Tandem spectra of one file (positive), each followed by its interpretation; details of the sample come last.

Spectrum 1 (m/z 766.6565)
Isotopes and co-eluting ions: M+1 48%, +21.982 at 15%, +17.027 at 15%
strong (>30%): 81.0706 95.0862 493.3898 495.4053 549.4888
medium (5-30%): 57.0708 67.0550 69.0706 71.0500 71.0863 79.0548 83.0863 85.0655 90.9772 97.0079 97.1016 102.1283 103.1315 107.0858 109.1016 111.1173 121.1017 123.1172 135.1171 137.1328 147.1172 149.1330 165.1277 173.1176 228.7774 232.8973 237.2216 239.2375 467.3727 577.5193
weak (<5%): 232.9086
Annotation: The ion is C46H88NO7+. Likely class: Glycerolipids. A better scan would help confirm this. Eluted at 13.5 min. CE 27.5.
Fragment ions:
- 577.5193 C37H69O4+
- 549.4888 C35H65O4+
- 495.4053 C30H55O5+
- 493.3898 C30H53O5+
- 239.2375 C16H31O+
- 237.2216 C16H29O+
- 173.1176 C9H17O3+
- 165.1277 C11H17O+
- 149.1330 C11H17+
- 147.1172 C11H15+
- 137.1328 C10H17+
- 135.1171 C10H15+
- 123.1172 C9H15+
- 121.1017 C9H13+
- 111.1173 C8H15+
- 109.1016 C8H13+
- 107.0858 C8H11+
- 97.1016 C7H13+
- 95.0862 C7H11+
- 85.0655 C5H9O+
- 83.0863 C6H11+
- 81.0706 C6H9+
- 79.0548 C6H7+
- 71.0863 C5H11+
- 71.0500 C4H7O+
- 69.0706 C5H9+
- 67.0550 C5H7+
- 57.0708 C4H9+

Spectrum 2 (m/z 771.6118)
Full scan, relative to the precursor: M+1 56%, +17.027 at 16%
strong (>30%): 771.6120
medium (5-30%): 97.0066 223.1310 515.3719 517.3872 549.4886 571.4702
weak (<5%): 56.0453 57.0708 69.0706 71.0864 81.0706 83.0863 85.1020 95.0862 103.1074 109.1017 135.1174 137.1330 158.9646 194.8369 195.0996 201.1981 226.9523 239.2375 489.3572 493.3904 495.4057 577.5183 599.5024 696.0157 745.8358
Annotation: Tentative composition C46H84NaO7+. Eluted at 13.5 min. CE 27.5.
Fragment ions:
- 771.6120 C46H84NaO7+ precursor
- 599.5024 C37H68NaO4+
- 577.5183 C35H70NaO4+
- 571.4702 C35H64NaO4+
- 517.3872 C30H54NaO5+
- 515.3719 C30H52NaO5+
- 489.3572 C28H50NaO5+
- 239.2375 C16H31O+
- 223.1310 C11H20NaO3+
- 195.0996 C9H16NaO3+
- 137.1330 C10H17+
- 135.1174 C10H15+
- 109.1017 C8H13+
- 95.0862 C7H11+
- 85.1020 C6H13+
- 83.0863 C6H11+
- 81.0706 C6H9+
- 71.0864 C5H11+
- 69.0706 C5H9+
- 57.0708 C4H9+

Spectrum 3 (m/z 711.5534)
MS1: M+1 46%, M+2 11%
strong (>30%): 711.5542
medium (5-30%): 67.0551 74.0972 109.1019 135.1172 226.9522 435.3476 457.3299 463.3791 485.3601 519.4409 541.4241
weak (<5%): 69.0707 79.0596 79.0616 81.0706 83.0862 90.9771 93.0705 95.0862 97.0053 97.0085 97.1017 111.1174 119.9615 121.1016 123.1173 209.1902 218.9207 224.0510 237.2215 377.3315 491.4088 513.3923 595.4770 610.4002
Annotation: Tentative composition C43H76NaO6+. Eluted at 13.7 min. CE 27.5.
Fragment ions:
- 711.5542 C43H76NaO6+ precursor
- 541.4241 C33H58NaO4+
- 519.4409 C31H60NaO4+
- 513.3923 C31H54NaO4+
- 491.4088 C29H56NaO4+
- 457.3299 C27H46NaO4+
- 237.2215 C16H29O+
- 209.1902 C14H25O+
- 135.1172 C10H15+
- 123.1173 C9H15+
- 121.1016 C9H13+
- 111.1174 C8H15+
- 109.1019 C8H13+
- 97.1017 C7H13+
- 95.0862 C7H11+
- 93.0705 C7H9+
- 83.0862 C6H11+
- 81.0706 C6H9+
- 69.0707 C5H9+
- 67.0551 C5H7+

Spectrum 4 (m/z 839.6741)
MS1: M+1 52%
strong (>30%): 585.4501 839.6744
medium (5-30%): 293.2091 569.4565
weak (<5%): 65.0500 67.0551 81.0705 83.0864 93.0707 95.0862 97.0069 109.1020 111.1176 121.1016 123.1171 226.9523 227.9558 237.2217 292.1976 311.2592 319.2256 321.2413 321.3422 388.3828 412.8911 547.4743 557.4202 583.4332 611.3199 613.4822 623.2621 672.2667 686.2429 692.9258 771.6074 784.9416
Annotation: Tentative composition C51H92NaO7+. Eluted at 13.8 min. CE 27.5.
Fragment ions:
- 839.6744 C51H92NaO7+ precursor
- 613.4822 C37H66NaO5+
- 585.4501 C35H62NaO5+
- 569.4565 C35H62NaO4+
- 293.2091 C16H30NaO3+
- 237.2217 C16H29O+
- 109.1020 C8H13+
- 95.0862 C7H11+
- 83.0864 C6H11+
- 81.0705 C6H9+

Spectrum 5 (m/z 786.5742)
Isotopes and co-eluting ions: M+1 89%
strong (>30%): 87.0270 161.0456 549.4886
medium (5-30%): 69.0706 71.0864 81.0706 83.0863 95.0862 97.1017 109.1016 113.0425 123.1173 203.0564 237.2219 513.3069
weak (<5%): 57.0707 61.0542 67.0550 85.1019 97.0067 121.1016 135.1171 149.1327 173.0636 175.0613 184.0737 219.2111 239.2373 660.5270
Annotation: Low-mass fragments fit 123.1173 C9H15+, 109.1016 C8H13+, 97.1017 C7H13+, 95.0862 C7H11+, 83.0863 C6H11+, 81.0706 C6H9+, 71.0864 C5H11+, 69.0706 C5H9+. Eluted at 13.9 min. CE 27.5.

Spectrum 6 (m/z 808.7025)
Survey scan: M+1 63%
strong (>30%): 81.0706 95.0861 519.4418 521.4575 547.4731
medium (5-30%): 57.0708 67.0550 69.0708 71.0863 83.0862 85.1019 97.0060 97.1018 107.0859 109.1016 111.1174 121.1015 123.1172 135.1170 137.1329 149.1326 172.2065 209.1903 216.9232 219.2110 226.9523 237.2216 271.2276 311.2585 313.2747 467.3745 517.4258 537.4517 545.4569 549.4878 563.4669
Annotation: Tentative composition C49H94NO7+. Eluted at 14.0 min. CE 27.5.
Fragment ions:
- 547.4731 C35H63O4+
- 537.4517 C33H61O5+
- 521.4575 C33H61O4+
- 519.4418 C33H59O4+
- 467.3745 C28H51O5+
- 313.2747 C19H37O3+
- 311.2585 C19H35O3+
- 271.2276 C16H31O3+
- 237.2216 C16H29O+
- 219.2110 C16H27+
- 209.1903 C14H25O+
- 172.2065 C11H26N+
- 149.1326 C11H17+
- 137.1329 C10H17+
- 135.1170 C10H15+
- 123.1172 C9H15+
- 121.1015 C9H13+
- 111.1174 C8H15+
- 109.1016 C8H13+
- 107.0859 C8H11+
- 97.1018 C7H13+
- 95.0861 C7H11+
- 85.1019 C6H13+
- 83.0862 C6H11+
- 81.0706 C6H9+
- 71.0863 C5H11+
- 69.0708 C5H9+
- 67.0550 C5H7+
- 57.0708 C4H9+

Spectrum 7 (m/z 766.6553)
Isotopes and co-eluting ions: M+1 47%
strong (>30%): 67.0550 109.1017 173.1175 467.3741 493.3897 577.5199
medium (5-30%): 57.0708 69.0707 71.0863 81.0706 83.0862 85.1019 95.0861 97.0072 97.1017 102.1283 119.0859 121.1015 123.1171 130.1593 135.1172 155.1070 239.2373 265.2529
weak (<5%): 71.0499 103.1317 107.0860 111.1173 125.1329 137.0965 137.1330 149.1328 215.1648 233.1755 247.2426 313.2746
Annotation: Tentative composition C46H88NO7+. Eluted at 14.0 min. CE 27.5.
Fragment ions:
- 577.5199 C37H69O4+
- 493.3897 C30H53O5+
- 467.3741 C28H51O5+
- 265.2529 C18H33O+
- 239.2373 C16H31O+
- 233.1755 C12H25O4+
- 215.1648 C12H23O3+
- 173.1175 C9H17O3+
- 155.1070 C9H15O2+
- 149.1328 C11H17+
- 135.1172 C10H15+
- 123.1171 C9H15+
- 121.1015 C9H13+
- 119.0859 C9H11+
- 111.1173 C8H15+
- 109.1017 C8H13+
- 97.1017 C7H13+
- 95.0861 C7H11+
- 85.1019 C6H13+
- 83.0862 C6H11+
- 81.0706 C6H9+
- 71.0863 C5H11+
- 69.0707 C5H9+
- 67.0550 C5H7+
- 57.0708 C4H9+

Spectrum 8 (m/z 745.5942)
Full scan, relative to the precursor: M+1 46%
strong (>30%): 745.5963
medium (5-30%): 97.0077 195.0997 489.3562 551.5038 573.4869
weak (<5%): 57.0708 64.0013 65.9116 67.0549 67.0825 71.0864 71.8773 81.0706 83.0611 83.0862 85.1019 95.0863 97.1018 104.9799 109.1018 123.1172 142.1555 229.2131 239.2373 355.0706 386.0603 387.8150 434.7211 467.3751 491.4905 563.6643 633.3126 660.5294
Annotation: Ion C44H82NaO7+, likely [M+Na]+ of C44H82O7; structure open. Likely class: Glycerolipids. Eluted at 14.0 min. CE 27.5.
Fragment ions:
- 745.5963 C44H82NaO7+ precursor
- 573.4869 C35H66NaO4+
- 489.3562 C28H50NaO5+
- 467.3751 C28H51O5+
- 239.2373 C16H31O+
- 195.0997 C9H16NaO3+
- 123.1172 C9H15+
- 109.1018 C8H13+
- 97.1018 C7H13+
- 95.0863 C7H11+
- 85.1019 C6H13+
- 83.0862 C6H11+
- 81.0706 C6H9+
- 71.0864 C5H11+
- 67.0549 C5H7+
- 57.0708 C4H9+
Structure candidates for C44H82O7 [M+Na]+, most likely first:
- CCCCCCCCCCCCCCCC(=O)OCC(COC(=O)CCCCCCCCCCCCCCC)OC(=O)CC(C)C(C)C(C)C=O (17%)
- none of these (83%)

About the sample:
Source: Homo sapiens
Acquired on: Thermo Q Exactive Orbitrap
Extract: hexane phase
Strain: TERT-hWA
Method: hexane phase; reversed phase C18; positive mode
Time: day 12
Material: Adipocyte spheroids
Treatment: adipogenic differentiation cocktail
Study: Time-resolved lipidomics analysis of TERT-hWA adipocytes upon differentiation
